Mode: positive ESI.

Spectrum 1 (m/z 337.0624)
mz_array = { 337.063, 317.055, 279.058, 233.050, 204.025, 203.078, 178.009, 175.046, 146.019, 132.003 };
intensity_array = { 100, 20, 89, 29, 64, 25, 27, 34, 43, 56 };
Mass differences fit HF to 317.055. Eluted at 0.3 min.

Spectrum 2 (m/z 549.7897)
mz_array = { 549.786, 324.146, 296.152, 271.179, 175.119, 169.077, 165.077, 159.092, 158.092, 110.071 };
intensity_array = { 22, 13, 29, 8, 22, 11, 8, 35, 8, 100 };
Low-mass fragments fit 159.092 C10H11N2+, 158.092 C6H12N3O2+, 110.071 C5H8N3+. Eluted at 3.7 min.

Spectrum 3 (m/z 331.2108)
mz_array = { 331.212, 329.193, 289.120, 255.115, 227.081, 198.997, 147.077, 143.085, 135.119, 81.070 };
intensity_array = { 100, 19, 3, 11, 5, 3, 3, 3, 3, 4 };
Low-mass fragments fit 81.070 C6H9+. Eluted at 4.4 min.

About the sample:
Source: Homo sapiens
Instrument: maXis
Material: blood plasma
Clinical group: HIV-, Current MDD
Project: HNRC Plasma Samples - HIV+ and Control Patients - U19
